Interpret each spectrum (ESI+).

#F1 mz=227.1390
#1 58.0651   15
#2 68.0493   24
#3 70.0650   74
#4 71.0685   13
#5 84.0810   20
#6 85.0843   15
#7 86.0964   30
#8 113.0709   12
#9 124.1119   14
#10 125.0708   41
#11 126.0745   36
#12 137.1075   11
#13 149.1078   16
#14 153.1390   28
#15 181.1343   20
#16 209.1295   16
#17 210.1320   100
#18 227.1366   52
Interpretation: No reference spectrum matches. No confident formula. Low-mass fragments fit 153.1390 C9H17N2+, 137.1075 C8H13N2+, 125.0708 C6H9N2O+, 124.1119 C8H14N+, 113.0709 C5H9N2O+, 86.0964 C5H12N+, 84.0810 C5H10N+, 70.0650 C4H8N+, 68.0493 C4H6N+, 58.0651 C3H8N+. Possible markers: 86.0964 (leucine or isoleucine immonium), 84.0810 (lysine or pipecolate immonium), 70.0650 (proline immonium). The spectrum may be mixed. Retention 4.6 min. Energy setting: 50.

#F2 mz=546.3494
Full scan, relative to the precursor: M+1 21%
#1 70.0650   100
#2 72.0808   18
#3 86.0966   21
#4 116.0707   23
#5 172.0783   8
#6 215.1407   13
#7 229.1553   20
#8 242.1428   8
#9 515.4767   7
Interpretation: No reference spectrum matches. No confident formula. Low-mass fragments fit 116.0707 C5H10NO2+, 86.0966 C5H12N+, 72.0808 C4H10N+, 70.0650 C4H8N+. Possible markers: 86.0966 (leucine or isoleucine immonium), 70.0650 (proline immonium). Retention 4.6 min. Energy setting: 50.

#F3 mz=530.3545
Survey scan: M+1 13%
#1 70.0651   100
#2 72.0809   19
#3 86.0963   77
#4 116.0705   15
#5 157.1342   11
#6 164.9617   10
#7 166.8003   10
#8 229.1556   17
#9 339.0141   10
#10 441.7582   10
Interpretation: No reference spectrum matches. No confident formula. Low-mass fragments fit 116.0705 C5H10NO2+, 86.0963 C5H12N+, 72.0809 C4H10N+, 70.0651 C4H8N+. Possible markers: 86.0963 (leucine or isoleucine immonium), 70.0651 (proline immonium). Retention 4.6 min. Energy setting: 50.

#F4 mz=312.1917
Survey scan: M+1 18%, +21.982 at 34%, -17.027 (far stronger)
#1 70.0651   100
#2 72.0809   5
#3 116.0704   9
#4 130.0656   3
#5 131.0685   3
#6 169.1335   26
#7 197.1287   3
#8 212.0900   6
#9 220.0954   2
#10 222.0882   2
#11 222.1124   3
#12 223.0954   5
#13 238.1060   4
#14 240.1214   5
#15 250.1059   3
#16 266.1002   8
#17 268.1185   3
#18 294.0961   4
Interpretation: Tentatively Pro-Val-Pro, CC(C)C(NC(=O)C1CCCN1)C(=O)N1CCCC1C(=O)O or a related isomer (C15H25N3O4, [M+H]+). (p = 0.62). Retention 4.6 min. Energy setting: 50.
Fragment ions: 70.0651 = C4H8N+; 72.0809 = C4H10N+; 116.0704 = C5H10NO2+; 169.1335 = C9H17N2O+
Ranked candidates for C15H25N3O4 [M+H]+: Pro-Val-Pro, CC(C)C(NC(=O)C1CCCN1)C(=O)N1CCCC1C(=O)O (0.62); Val-pro-pro, CC(C)C(N)C(=O)N1CCCC1C(=O)N1CCCC1C(=O)O (0.06); not listed (0.32)

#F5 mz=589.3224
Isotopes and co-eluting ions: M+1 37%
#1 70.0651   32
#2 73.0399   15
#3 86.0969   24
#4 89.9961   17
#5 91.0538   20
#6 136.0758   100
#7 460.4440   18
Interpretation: Likely H-Tyr-Leu-OH, CC(C)CC(NC(=O)C(N)Cc1ccc(O)cc1)C(=O)O or a close isomer (C15H22N2O4, [2M+H]+). Another ion of the same compound would help confirm this. (p = 0.76). Retention 4.6 min. Energy setting: 50.
Fragment ions: 70.0651 = C4H8N+; 73.0399 = C2H5N2O+; 86.0969 = C5H12N+; 91.0538 = C7H7+; 136.0758 = C8H10NO+

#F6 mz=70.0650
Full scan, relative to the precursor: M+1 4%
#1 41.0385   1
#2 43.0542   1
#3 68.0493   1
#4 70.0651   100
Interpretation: Composition C4H8N+; not identified further. (p = 0.99). Retention 4.6 min. Energy setting: 50.
Fragment ions: 41.0385 = C3H5+ (CH3N lost); 43.0542 = C3H7+ (HCN lost); 70.0651 = C4H8N+ precursor

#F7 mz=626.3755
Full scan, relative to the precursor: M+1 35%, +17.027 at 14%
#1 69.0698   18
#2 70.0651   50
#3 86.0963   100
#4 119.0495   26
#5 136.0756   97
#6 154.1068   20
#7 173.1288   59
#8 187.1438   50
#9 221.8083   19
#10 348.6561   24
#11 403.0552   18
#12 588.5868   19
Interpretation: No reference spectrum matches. Ranked ion formulas (unconfirmed): C30H52N5O9+, score 0.28. Low-mass fragments fit 173.1288 C8H17N2O2+, 136.0756 C8H10NO+, 86.0963 C5H12N+, 70.0651 C4H8N+, 69.0698 C5H9+. Possible markers: 136.0756 (tyrosine immonium), 86.0963 (leucine or isoleucine immonium), 70.0651 (proline immonium). Retention 4.6 min. Energy setting: 50.

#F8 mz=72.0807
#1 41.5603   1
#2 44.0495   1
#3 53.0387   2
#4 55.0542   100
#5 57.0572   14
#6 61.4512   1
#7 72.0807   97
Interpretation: Composition C4H10N+; not identified further. Possibly formed in the source. (p = 1.00). Retention 4.6 min. Energy setting: 50.
Fragment ions: 55.0542 = C4H7+ (NH3 lost); 72.0807 = C4H10N+ precursor

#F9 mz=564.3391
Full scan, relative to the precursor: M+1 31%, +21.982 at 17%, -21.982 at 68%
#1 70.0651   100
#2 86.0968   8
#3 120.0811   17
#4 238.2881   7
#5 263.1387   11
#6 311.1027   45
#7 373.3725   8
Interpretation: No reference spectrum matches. No confident formula. Low-mass fragments fit 120.0811 C8H10N+, 86.0968 C5H12N+, 70.0651 C4H8N+. Possible markers: 120.0811 (phenylalanine immonium), 70.0651 (proline immonium). Retention 4.6 min. Energy setting: 50.

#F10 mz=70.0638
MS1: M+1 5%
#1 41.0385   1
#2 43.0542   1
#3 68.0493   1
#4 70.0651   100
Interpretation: Ion formula probably C4H8N+. (p = 0.88). Retention 4.6 min. Energy setting: 50.
Fragment ions: 41.0385 = C3H5+ (CH3N lost); 43.0542 = C3H7+ (HCN lost); 70.0651 = C4H8N+ precursor

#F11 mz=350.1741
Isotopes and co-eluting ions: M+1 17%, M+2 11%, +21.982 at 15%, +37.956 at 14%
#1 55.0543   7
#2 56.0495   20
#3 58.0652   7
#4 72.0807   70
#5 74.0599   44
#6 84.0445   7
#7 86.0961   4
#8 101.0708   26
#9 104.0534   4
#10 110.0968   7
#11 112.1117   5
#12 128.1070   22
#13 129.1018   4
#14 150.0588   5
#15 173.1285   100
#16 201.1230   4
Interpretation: Tentatively Thr-Val-Met, CSCCC(NC(=O)C(NC(=O)C(N)C(C)O)C(C)C)C(=O)O or a related isomer (C14H27N3O5S, [M+H]+). (p = 0.68). Retention 4.7 min. Energy setting: 50.
Fragment ions: 55.0543 = C4H7+; 56.0495 = C3H6N+; 58.0652 = C3H8N+; 72.0807 = C4H10N+; 74.0599 = C3H8NO+; 84.0445 = C4H6NO+; 101.0708 = C4H9N2O+; 104.0534 = C4H10NS+; 110.0968 = C7H12N+; 112.1117 = C7H14N+; 128.1070 = C7H14NO+; 150.0588 = C5H12NO2S+; 173.1285 = C8H17N2O2+; 201.1230 = C9H17N2O3+
Ranked candidates for C14H27N3O5S [M+H]+: Thr-Val-Met, CSCCC(NC(=O)C(NC(=O)C(N)C(C)O)C(C)C)C(=O)O (0.68); Val-Thr-Met, CSCCC(NC(=O)C(NC(=O)C(N)C(C)C)C(C)O)C(=O)O (0.05); not listed (0.27)

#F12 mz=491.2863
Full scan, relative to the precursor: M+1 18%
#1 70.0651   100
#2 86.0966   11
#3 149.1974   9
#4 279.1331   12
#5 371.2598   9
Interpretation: Likely formula C25H38N4O6 ([M+H]+, ion C25H39N4O6+). This scan alone may not settle the call. (p = 0.93). Retention 4.7 min. Energy setting: 50.
Fragment ions: 70.0651 = C4H8N+; 86.0966 = C5H12N+; 279.1331 = C14H19N2O4+
Ranked candidates for C25H38N4O6 [M+H]+: CC(C)CC(NC(=O)C(N)C(C)C)C(=O)N1CCCC1C(=O)NC(Cc1ccc(O)cc1)C(=O)O (in silico) (0.07); CCC(C)C(NC(=O)C(N)C(C)C)C(=O)N1CCCC1C(=O)NC(Cc1ccc(O)cc1)C(=O)O (in silico) (0.04); not listed (0.89)

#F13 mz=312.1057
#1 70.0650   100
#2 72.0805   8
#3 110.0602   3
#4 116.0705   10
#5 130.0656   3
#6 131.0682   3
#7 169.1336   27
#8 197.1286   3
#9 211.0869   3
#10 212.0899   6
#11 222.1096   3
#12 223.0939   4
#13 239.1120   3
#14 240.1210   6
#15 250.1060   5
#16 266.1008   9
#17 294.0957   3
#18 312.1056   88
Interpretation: Likely formula C17H14N2O4 ([M+H]+, ion C17H15N2O4+). The selected precursor is its M+1 isotope peak. (p = 0.80) The spectrum may be mixed. Retention 4.7 min. Energy setting: 50.

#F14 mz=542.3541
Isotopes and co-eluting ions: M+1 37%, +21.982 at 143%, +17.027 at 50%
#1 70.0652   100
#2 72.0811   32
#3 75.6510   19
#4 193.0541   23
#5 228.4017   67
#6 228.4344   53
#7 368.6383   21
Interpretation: Ion formula probably C26H48N5O7+. This scan alone may not settle the call. Some main peaks are unassigned, so the spectrum may be mixed. Retention 4.7 min. Energy setting: 50.

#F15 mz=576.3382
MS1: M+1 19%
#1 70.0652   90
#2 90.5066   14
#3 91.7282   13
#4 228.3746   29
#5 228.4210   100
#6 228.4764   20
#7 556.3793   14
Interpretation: Ion formula probably C29H46N5O7+. This scan alone may not settle the call. Some main peaks are unassigned, so the spectrum may be mixed. Retention 4.7 min. Energy setting: 50.

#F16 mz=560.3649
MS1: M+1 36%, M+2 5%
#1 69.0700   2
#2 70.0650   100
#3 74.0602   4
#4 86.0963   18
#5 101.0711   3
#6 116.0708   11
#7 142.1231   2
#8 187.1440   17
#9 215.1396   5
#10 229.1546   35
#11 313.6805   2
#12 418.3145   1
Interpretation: Ion formula probably C26H50N5O8+. Another ion of the same compound would help confirm this. (p = 0.77). Retention 4.7 min. Energy setting: 50.
Fragment ions: 70.0650 = C4H8N+; 86.0963 = C5H12N+; 116.0708 = C5H10NO2+; 187.1440 = C9H19N2O2+; 215.1396 = C10H19N2O3+; 229.1546 = C11H21N2O3+

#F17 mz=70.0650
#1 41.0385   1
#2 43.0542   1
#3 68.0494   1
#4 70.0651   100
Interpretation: Composition C4H8N+; not identified further. (p = 0.99) The spectrum may be mixed. Retention 4.7 min. Energy setting: 50.
Fragment ions: 41.0385 = C3H5+ (CH3N lost); 43.0542 = C3H7+ (HCN lost); 70.0651 = C4H8N+ precursor

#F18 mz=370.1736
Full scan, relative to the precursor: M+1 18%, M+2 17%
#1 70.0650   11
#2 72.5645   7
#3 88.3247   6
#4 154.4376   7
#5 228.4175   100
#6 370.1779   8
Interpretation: Composition C15H29KN3O5+; not identified further. Another ion of the same compound would help confirm this. Some main peaks are unassigned, so the spectrum may be mixed. Retention 4.7 min. Energy setting: 50.

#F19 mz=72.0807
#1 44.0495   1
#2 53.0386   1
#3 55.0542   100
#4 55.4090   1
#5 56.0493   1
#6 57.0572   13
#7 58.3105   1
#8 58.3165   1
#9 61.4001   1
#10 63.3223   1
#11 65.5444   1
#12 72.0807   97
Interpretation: Composition C4H10N+; not identified further. (p = 1.00). Retention 4.7 min. Energy setting: 50.
Fragment ions: 55.0542 = C4H7+ (NH3 lost); 72.0807 = C4H10N+ precursor

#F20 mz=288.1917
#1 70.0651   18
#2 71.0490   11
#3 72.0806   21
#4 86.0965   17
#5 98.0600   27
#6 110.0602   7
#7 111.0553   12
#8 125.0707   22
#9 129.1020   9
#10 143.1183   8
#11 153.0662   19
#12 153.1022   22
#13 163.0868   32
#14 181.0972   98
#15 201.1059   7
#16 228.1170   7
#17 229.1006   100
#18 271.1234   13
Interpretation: Composition C13H26N3O4+; not identified further. This scan alone may not settle the call. Some main peaks are unassigned, so the spectrum may be mixed. The spectrum may be mixed. Retention 4.7 min. Energy setting: 50.

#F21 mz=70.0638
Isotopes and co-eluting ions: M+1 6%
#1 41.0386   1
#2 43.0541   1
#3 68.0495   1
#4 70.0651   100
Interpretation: Ion formula probably C4H8N+. (p = 0.88). Retention 4.7 min. Energy setting: 50.
Fragment ions: 41.0386 = C3H5+ (CH3N lost); 43.0541 = C3H7+ (HCN lost); 70.0651 = C4H8N+ precursor

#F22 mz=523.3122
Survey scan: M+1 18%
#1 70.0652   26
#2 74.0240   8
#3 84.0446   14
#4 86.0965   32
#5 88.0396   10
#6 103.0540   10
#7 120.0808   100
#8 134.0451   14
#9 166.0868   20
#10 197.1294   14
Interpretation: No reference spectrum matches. No confident formula. Low-mass fragments fit 120.0808 C8H10N+, 103.0540 C8H7+, 88.0396 C3H6NO2+, 86.0965 C5H12N+, 84.0446 C4H6NO+, 74.0240 C2H4NO2+, 70.0652 C4H8N+. Possible markers: 120.0808 (phenylalanine immonium), 86.0965 (leucine or isoleucine immonium), 70.0652 (proline immonium). Retention 4.7 min. Energy setting: 50.

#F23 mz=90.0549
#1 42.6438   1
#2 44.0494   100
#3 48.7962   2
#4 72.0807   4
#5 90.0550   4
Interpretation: Composition C3H8NO2+; not identified further. Possibly formed in the source. (p = 1.00). Retention 4.7 min. Energy setting: 50.
Fragment ions: 44.0494 = C2H6N+ (CH2O2 lost); 90.0550 = C3H8NO2+ precursor

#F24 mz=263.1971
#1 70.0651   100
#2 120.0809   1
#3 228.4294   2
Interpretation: Ion formula probably C12H27N2O4+. Another ion of the same compound would help confirm this. (p = 0.72) The spectrum may be mixed. Retention 4.7 min. Energy setting: 50.
Fragment ions: 70.0651 = C4H8N+

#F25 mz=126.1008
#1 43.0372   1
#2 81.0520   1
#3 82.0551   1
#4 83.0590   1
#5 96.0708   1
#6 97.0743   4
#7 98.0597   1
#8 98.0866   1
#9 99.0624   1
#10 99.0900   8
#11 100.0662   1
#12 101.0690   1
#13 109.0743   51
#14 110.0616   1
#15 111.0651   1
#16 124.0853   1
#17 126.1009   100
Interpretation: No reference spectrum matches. No confident formula. Losses from the precursor: NH3 to 109.0743, HCN to 99.0900. Retention 4.7 min. Energy setting: 50.

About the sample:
Organism: Escherichia coli
Mass spectrometer: Thermo Orbitrap Exploris 240
This injection: material: culture supernatant; time: 2 h; strain: clinical isolate; dose: 4x MIC
Study: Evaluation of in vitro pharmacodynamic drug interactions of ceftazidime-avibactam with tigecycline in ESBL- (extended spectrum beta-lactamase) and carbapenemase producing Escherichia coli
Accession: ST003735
